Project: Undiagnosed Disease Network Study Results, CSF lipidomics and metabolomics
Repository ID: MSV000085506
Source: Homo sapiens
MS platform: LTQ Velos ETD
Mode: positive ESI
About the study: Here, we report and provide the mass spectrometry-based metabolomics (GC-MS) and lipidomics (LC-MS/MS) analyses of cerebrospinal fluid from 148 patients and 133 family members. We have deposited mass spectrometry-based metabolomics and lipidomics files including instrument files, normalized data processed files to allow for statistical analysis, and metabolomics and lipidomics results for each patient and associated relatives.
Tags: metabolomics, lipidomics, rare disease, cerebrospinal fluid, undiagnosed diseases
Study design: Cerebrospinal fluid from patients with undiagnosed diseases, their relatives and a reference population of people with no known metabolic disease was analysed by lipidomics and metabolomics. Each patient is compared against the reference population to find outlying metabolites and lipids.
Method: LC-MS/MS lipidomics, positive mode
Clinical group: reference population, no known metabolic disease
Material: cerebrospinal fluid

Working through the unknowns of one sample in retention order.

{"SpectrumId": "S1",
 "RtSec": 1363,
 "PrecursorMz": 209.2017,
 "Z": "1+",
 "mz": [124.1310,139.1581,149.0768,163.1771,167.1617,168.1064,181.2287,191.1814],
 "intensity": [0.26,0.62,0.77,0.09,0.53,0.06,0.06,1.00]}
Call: Ion formula C13H25N2+; adduct and structure open. This scan alone may not settle the call.

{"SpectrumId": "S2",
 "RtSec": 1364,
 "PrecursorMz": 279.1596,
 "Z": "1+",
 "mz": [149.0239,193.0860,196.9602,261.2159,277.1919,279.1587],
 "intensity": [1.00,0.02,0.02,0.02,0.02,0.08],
 "ion": ["C8H5O3+ (C8H18O lost)","","","","","C16H23O4+ (precursor)"]}
Call: Ion C16H23O4+, likely [M+H]+ of C16H22O4; structure open. Class: Benzene and substituted derivatives. (p = 0.83).
Candidates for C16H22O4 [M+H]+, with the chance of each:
  34% Dibutyl phthalate, CCCCOC(=O)c1ccccc1C(=O)OCCCC
  5% Diisobutyl phthalate, CC(C)COC(=O)c1ccccc1C(=O)OCC(C)C
  5% Octyl hydrogen phthalate, CCCCCCCCOC(=O)c1ccccc1C(=O)O
  56% other

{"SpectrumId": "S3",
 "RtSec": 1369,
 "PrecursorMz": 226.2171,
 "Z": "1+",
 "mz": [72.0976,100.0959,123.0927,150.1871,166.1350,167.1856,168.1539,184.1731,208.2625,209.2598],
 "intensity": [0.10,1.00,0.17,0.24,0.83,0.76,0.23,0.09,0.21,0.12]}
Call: Best ion formula, uncertain: C14H28NO+. This scan alone may not settle the call.

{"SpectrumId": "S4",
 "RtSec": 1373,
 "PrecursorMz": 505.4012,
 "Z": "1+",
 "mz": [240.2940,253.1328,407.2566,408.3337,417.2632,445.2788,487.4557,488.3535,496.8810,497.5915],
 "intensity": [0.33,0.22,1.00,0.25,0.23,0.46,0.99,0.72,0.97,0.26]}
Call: Best ion formula, uncertain: C30H53N2O4+. This scan alone may not settle the call.

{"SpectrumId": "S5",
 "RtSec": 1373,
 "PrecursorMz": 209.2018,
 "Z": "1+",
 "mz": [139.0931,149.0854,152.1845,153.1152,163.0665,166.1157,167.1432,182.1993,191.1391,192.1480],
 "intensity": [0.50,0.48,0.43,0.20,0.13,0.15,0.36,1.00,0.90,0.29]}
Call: Ion formula C13H25N2+; adduct and structure open. This scan alone may not settle the call.

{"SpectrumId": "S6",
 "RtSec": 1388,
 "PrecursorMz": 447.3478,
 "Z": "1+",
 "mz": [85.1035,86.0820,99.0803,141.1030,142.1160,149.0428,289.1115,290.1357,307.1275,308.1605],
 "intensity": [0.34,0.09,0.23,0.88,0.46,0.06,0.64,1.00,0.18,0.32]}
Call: Best ion formula, uncertain: C28H47O4+. Some main peaks are unassigned, so the spectrum may be mixed.

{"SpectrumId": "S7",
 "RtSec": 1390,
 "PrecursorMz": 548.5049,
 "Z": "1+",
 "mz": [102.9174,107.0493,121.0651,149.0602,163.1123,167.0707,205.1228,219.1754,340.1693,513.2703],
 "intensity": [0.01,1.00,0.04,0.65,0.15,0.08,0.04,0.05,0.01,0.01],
 "ion": ["","C7H7O+","","C9H9O2+","C11H15O+","C9H11O3+","","C15H23O+","",""]}
Call: [M+NH4]+ of C35H62O3; probably Irganox 1076, CCCCCCCCCCCCCCCCCCOC(=O)CCc1cc(C(C)(C)C)c(O)c(C(C)(C)C)c1 or a near isomer. Class: Fatty Acyls. (p = 0.82).
Candidates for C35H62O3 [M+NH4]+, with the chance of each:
  82% Irganox 1076, CCCCCCCCCCCCCCCCCCOC(=O)CCc1cc(C(C)(C)C)c(O)c(C(C)(C)C)c1
  18% other

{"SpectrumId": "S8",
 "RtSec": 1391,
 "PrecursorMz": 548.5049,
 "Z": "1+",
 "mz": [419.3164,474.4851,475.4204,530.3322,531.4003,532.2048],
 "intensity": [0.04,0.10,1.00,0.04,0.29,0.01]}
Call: Ion formula C35H66NO3+; adduct and structure open. This scan alone may not settle the call. Some main peaks are unassigned, so the spectrum may be mixed.

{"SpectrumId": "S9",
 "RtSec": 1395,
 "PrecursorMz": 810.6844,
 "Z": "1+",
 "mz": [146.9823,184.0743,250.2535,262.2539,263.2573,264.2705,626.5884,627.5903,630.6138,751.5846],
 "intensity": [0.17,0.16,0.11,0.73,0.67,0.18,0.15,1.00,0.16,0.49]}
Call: Ion formula C48H92NO8+; adduct and structure open.

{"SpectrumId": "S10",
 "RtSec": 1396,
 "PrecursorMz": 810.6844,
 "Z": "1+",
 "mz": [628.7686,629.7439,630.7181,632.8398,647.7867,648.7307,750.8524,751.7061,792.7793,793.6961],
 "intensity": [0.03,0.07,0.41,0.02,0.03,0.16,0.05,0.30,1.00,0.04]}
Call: Ion formula C48H92NO8+; adduct and structure open. This scan alone may not settle the call. Some main peaks are unassigned, so the spectrum may be mixed.

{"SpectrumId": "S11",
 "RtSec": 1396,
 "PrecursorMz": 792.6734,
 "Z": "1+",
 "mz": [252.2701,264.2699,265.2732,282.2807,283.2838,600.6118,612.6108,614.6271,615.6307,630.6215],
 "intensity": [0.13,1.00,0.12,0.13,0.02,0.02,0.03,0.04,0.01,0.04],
 "ion": ["","C18H34N+","","C18H36NO+","","","","","",""]}
Call: Likely the lipid HexCer 42:2;O2 (C48H91NO8, [M+H-H2O]+). (p = 0.72)

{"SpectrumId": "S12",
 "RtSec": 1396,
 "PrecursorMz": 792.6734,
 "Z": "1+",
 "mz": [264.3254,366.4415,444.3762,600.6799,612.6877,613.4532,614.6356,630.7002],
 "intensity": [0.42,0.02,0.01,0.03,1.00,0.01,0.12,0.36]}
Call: Ion formula C48H90NO7+; adduct and structure open. This scan alone may not settle the call. Some main peaks are unassigned, so the spectrum may be mixed.

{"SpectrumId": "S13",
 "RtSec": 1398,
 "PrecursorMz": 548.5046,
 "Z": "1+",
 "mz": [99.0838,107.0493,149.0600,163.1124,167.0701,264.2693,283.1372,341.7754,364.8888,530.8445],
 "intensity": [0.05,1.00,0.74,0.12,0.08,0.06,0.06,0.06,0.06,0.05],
 "ion": ["","C7H7O+","C9H9O2+","C11H15O+","C9H11O3+","C18H34N+","","","",""]}
Call: [M+NH4]+ of C35H62O3; probably Irganox 1076, CCCCCCCCCCCCCCCCCCOC(=O)CCc1cc(C(C)(C)C)c(O)c(C(C)(C)C)c1 or a near isomer. (p = 0.79).
Candidates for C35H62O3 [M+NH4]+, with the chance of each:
  79% Irganox 1076, CCCCCCCCCCCCCCCCCCOC(=O)CCc1cc(C(C)(C)C)c(O)c(C(C)(C)C)c1
  21% other

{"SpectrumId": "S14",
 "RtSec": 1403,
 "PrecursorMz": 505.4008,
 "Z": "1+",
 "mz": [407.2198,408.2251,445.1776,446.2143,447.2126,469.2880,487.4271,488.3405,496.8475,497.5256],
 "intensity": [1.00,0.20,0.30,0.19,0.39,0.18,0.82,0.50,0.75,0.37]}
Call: Best ion formula, uncertain: C30H53N2O4+. This scan alone may not settle the call. Some main peaks are unassigned, so the spectrum may be mixed.

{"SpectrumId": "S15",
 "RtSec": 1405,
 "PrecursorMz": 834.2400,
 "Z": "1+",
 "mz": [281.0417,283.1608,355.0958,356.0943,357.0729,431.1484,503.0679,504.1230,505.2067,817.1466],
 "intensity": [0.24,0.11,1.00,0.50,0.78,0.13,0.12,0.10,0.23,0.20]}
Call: Reads as siloxane background ion. This scan alone may not settle the call. (p = 0.93)
